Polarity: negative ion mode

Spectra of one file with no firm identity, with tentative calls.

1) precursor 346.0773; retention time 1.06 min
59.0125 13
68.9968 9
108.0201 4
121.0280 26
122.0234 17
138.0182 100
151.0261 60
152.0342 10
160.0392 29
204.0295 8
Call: Ion C13H16NO10-, likely [M+HCOO]- of C12H15NO8; structure open.

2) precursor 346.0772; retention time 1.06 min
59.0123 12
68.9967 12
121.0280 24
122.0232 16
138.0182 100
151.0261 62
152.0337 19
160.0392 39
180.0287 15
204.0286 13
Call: Ion C13H16NO10-, likely [M+HCOO]- of C12H15NO8; structure open.

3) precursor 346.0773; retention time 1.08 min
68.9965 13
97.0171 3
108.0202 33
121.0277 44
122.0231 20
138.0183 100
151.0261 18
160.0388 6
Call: Ion C13H16NO10-, likely [M+HCOO]- of C12H15NO8; structure open.

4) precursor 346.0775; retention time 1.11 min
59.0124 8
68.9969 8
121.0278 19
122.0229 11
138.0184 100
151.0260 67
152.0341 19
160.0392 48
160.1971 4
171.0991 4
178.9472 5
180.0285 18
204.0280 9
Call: Ion C13H16NO10-, likely [M+HCOO]- of C12H15NO8; structure open.

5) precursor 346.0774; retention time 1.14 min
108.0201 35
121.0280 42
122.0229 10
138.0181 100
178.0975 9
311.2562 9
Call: Ion C13H16NO10-, likely [M+HCOO]- of C12H15NO8; structure open.

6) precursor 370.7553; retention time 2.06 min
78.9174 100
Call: The ion is C7H2Br3O3-. A better scan would help confirm this.

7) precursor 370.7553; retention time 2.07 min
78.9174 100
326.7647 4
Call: Ion C7H2Br3O3-, likely [M-H]- of C7H3Br3O3; structure open.

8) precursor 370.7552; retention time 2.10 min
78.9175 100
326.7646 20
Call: Ion C7H2Br3O3-, likely [M-H]- of C7H3Br3O3; structure open.

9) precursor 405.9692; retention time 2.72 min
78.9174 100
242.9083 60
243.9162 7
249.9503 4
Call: The ion is C14H14BrClNO6-.

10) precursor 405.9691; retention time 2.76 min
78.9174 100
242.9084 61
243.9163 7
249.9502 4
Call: The ion is C14H14BrClNO6-.

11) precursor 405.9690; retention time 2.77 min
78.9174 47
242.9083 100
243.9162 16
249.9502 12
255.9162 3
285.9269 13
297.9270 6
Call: Ion C14H14BrClNO6-, likely [M-H]- of C14H15BrClNO6; structure open. Estimated probability 0.98.
Candidates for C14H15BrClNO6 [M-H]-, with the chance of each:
- X-Gal, OCC1OC(Oc2c[nH]c3ccc(Br)c(Cl)c23)C(O)C(O)C1O (0.30)
- OCC1OC(Oc2c[nH]c3cc(Cl)c(Br)cc23)C(O)C(O)C1O (0.09)
- OCC1OC(Oc2c(Cl)[nH]c3ccc(Br)cc23)C(O)C(O)C1O (0.09)
- OCC(O)C1OC(Oc2c[nH]c3ccc(Br)c(Cl)c23)C(O)C1O (0.07)
- OC1C(O)C(O)C(Oc2c[nH]c3ccc(Br)c(Cl)c23)C(O)C1O (0.06)
- none of these (0.39)
Peak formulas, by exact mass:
- 242.9083 C8H3BrClNO-•
- 243.9162 C8H4BrClNO-
- 249.9502 C10H5BrNO2-
- 285.9269 C10H6BrClNO2-
- 297.9270 C11H6BrClNO2-

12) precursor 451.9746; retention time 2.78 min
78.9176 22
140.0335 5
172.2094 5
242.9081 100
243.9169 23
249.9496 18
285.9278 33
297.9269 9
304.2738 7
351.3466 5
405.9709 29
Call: The ion is C15H16BrClNO8-.

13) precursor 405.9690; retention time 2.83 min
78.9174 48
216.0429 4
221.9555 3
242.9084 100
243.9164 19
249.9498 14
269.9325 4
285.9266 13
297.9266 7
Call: Ion C14H14BrClNO6-, likely [M-H]- of C14H15BrClNO6; structure open. Estimated probability 0.98.
Candidates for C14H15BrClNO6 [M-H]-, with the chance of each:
- X-Gal, OCC1OC(Oc2c[nH]c3ccc(Br)c(Cl)c23)C(O)C(O)C1O (0.30)
- OCC1OC(Oc2c[nH]c3cc(Cl)c(Br)cc23)C(O)C(O)C1O (0.09)
- OCC1OC(Oc2c(Cl)[nH]c3ccc(Br)cc23)C(O)C(O)C1O (0.09)
- OCC(O)C1OC(Oc2c[nH]c3ccc(Br)c(Cl)c23)C(O)C1O (0.07)
- OC1C(O)C(O)C(Oc2c[nH]c3ccc(Br)c(Cl)c23)C(O)C1O (0.06)
- none of these (0.39)
Peak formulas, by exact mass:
- 242.9084 C8H3BrClNO-•
- 243.9164 C8H4BrClNO-
- 285.9266 C10H6BrClNO2-
- 297.9266 C11H6BrClNO2-

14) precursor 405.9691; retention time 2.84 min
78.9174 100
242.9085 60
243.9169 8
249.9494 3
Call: The ion is C14H14BrClNO6-.

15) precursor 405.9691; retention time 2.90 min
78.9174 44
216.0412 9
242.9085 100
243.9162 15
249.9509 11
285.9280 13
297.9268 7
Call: Ion C14H14BrClNO6-, likely [M-H]- of C14H15BrClNO6; structure open. Estimated probability 0.97.
Candidates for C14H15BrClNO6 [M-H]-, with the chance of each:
- X-Gal, OCC1OC(Oc2c[nH]c3ccc(Br)c(Cl)c23)C(O)C(O)C1O (0.30)
- OCC1OC(Oc2c[nH]c3cc(Cl)c(Br)cc23)C(O)C(O)C1O (0.09)
- OCC1OC(Oc2c(Cl)[nH]c3ccc(Br)cc23)C(O)C(O)C1O (0.09)
- OCC(O)C1OC(Oc2c[nH]c3ccc(Br)c(Cl)c23)C(O)C1O (0.07)
- OC1C(O)C(O)C(Oc2c[nH]c3ccc(Br)c(Cl)c23)C(O)C1O (0.06)
- none of these (0.39)
Peak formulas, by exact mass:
- 242.9085 C8H3BrClNO-•
- 243.9162 C8H4BrClNO-
- 249.9509 C10H5BrNO2-
- 285.9280 C10H6BrClNO2-
- 297.9268 C11H6BrClNO2-

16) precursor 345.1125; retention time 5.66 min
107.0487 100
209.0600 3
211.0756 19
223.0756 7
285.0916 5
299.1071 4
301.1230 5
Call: The ion is C22H17O4-. A better scan would help confirm this.

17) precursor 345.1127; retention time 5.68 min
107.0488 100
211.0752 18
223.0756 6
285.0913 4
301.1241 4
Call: Ion C22H17O4-, likely [M-H]- of C22H18O4; structure open.

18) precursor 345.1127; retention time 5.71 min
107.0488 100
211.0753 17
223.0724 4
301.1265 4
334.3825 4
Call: The ion is C22H17O4-. A better scan would help confirm this.

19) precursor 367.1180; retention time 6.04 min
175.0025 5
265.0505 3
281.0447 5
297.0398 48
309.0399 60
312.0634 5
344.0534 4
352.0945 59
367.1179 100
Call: Tentatively Icaritin, COc1ccc(-c2oc3c(CC=C(C)C)c(O)cc(O)c3c(=O)c2O)cc1 or a related isomer (C21H20O6, [M-H]-). Estimated probability 0.61.
Peak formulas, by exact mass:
- 265.0505 C16H9O4-
- 281.0447 C16H9O5- loss of C5H10O
- 297.0398 C16H9O6- loss of C5H10
- 309.0399 C17H9O6- loss of C4H10
- 352.0945 C20H16O6-•
- 367.1179 C21H19O6- precursor

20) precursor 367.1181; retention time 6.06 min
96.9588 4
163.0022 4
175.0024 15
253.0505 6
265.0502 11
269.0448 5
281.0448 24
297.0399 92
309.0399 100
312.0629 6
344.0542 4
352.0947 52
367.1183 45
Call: Tentatively Icaritin, COc1ccc(-c2oc3c(CC=C(C)C)c(O)cc(O)c3c(=O)c2O)cc1 or a related isomer (C21H20O6, [M-H]-). Estimated probability 0.60.
Peak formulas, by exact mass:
- 253.0505 C15H9O4-
- 265.0502 C16H9O4-
- 269.0448 C15H9O5- loss of C6H10O
- 281.0448 C16H9O5- loss of C5H10O
- 297.0399 C16H9O6- loss of C5H10
- 309.0399 C17H9O6- loss of C4H10
- 352.0947 C20H16O6-•
- 367.1183 C21H19O6- precursor

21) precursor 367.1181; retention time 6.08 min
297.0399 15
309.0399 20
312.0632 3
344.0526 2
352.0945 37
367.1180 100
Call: Tentatively Icaritin, COc1ccc(-c2oc3c(CC=C(C)C)c(O)cc(O)c3c(=O)c2O)cc1 or a related isomer (C21H20O6, [M-H]-). Estimated probability 0.61.
Peak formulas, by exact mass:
- 297.0399 C16H9O6- loss of C5H10
- 309.0399 C17H9O6- loss of C4H10
- 352.0945 C20H16O6-•
- 367.1180 C21H19O6- precursor

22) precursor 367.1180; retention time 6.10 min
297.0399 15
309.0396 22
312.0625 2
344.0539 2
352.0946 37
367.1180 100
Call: Tentatively Icaritin, COc1ccc(-c2oc3c(CC=C(C)C)c(O)cc(O)c3c(=O)c2O)cc1 or a related isomer (C21H20O6, [M-H]-). Estimated probability 0.61.
Peak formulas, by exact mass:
- 297.0399 C16H9O6- loss of C5H10
- 309.0396 C17H9O6- loss of C4H10
- 352.0946 C20H16O6-•
- 367.1180 C21H19O6- precursor
